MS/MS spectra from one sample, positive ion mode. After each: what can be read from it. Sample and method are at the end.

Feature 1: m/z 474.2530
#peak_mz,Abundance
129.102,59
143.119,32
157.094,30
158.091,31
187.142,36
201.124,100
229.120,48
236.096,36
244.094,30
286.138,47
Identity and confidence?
Ion C20H36N5O8+, likely [M+H]+ of C20H35N5O8; structure open. This scan alone may not settle the call. Estimated probability 0.71. RT 163 s.
Peak assignments: m/z 129.102 C6H13N2O+; m/z 143.119 C7H15N2O+; m/z 158.091 C6H12N3O2+; m/z 201.124 C9H17N2O3+; m/z 236.096 C6H14N5O5+

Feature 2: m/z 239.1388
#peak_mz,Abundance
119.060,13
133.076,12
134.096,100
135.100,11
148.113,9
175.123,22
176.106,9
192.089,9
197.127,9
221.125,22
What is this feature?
Tentative composition C12H19N2O3+. Estimated probability 0.52. RT 164 s.
Peak assignments: m/z 119.060 C7H7N2+ (loss of C5H12O3); m/z 133.076 C8H9N2+ (loss of C4H10O3); m/z 134.096 C9H12N+ (loss of C3H7NO3); m/z 148.113 C10H14N+ (loss of C2H5NO3); m/z 175.123 C11H15N2+ (loss of CH2O2 + H2O); m/z 176.106 C11H14NO+ (loss of CH5NO2); m/z 197.127 C10H17N2O2+ (loss of C2H2O)

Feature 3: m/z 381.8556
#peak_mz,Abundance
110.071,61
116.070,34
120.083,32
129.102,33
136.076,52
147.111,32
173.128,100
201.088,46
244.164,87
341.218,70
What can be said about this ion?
Low-mass fragments fit 116.070 C5H10NO2+. RT 168 s.

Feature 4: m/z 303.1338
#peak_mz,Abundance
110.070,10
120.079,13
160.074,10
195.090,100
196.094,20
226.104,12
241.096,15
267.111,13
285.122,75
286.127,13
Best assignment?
Tentative composition C16H19N2O4+. Estimated probability 0.52. RT 163 s.
Peak assignments: m/z 120.079 C8H10N+ (loss of C8H9NO4); m/z 160.074 C10H10NO+ (loss of C6H9NO3); m/z 195.090 C13H11N2+ (loss of C3H8O4); m/z 241.096 C14H13N2O2+ (loss of C2H6O2); m/z 267.111 C16H15N2O2+ (loss of 2 H2O); m/z 285.122 C16H17N2O3+ (loss of H2O)

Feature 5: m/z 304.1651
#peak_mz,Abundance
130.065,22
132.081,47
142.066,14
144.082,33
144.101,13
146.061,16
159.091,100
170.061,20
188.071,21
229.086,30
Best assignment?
[M+H]+ of C16H21N3O3; a weak lead is tryptophylvaline, CC(C)C(NC(=O)C(N)Cc1c[nH]c2ccccc12)C(=O)O or something close to it. Estimated probability 0.68. RT 172 s.
Ranked candidates for C16H21N3O3 [M+H]+: tryptophylvaline, CC(C)C(NC(=O)C(N)Cc1c[nH]c2ccccc12)C(=O)O, p=0.68; not listed, p=0.32
Peak assignments: m/z 130.065 C9H8N+ (loss of C7H14N2O3); m/z 132.081 C9H10N+ (loss of C7H12N2O3); m/z 142.066 C10H8N+ (loss of C6H14N2O3); m/z 144.082 C10H10N+ (loss of C6H12N2O3); m/z 144.101 C7H14NO2+ (loss of C9H8N2O); m/z 146.061 C9H8NO+ (loss of C7H14N2O2); m/z 159.091 C10H11N2+ (loss of C6H11NO3); m/z 170.061 C11H8NO+ (loss of C5H14N2O2); m/z 188.071 C11H10NO2+ (loss of C5H12N2O); m/z 229.086 C14H13O3+ (loss of C2H9N3)

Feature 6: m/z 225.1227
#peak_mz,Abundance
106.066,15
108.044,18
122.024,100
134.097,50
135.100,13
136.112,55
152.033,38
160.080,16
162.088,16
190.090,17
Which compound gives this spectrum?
Tentative composition C11H17N2O3+. Estimated probability 0.54. RT 160 s.
Peak assignments: m/z 106.066 C7H8N+ (loss of C4H9NO3); m/z 108.044 C6H6NO+ (loss of C5H11NO2); m/z 122.024 C6H4NO2+ (loss of C5H13NO); m/z 134.097 C9H12N+ (loss of C2H5NO3); m/z 136.112 C9H14N+ (loss of C2H3NO3); m/z 152.033 C7H6NO3+ (loss of C4H11N)

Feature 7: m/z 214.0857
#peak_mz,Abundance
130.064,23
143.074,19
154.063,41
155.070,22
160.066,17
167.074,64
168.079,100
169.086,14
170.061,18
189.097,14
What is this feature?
Ion C13H12NO2+, likely [M+H]+ of C13H11NO2; structure open. Estimated probability 0.76. RT 165 s.
Ranked candidates for C13H11NO2 [M+H]+: 2,3-dihydro-1H-cyclopenta[b]quinoline-9-carboxylic acid, O=C(O)c1c2c(nc3ccccc13)CCC2, p=0.15; 4,9-dihydro-3H-carbazole-4-carboxylic acid, O=C(O)C1CC=Cc2[nH]c3ccccc3c21, p=0.04; not listed, p=0.81
Peak assignments: m/z 130.064 C9H8N+ (loss of C4H4O2); m/z 154.063 C11H8N+ (loss of C2H4O2); m/z 168.079 C12H10N+ (loss of CH2O2); m/z 170.061 C11H8NO+ (loss of C2H4O)

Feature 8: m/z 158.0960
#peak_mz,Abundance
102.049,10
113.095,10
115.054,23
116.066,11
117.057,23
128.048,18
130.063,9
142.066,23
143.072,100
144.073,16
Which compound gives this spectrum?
Ion C11H12N+, likely [M+H]+ of C11H11N; structure open. Estimated probability 0.74. RT 168 s.
Peak assignments: m/z 115.054 C9H7+ (loss of C2H5N); m/z 128.048 C9H6N+ (loss of C2H6); m/z 130.063 C9H8N+ (loss of C2H4); m/z 142.066 C10H8N+ (loss of CH4)

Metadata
Listed for the study as a whole: Homo sapiens, Rattus norvegicus
Instrument: maXis
Preparation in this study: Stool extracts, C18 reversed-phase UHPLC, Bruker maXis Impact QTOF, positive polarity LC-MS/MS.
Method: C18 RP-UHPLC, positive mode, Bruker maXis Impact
Material: stool
Dataset: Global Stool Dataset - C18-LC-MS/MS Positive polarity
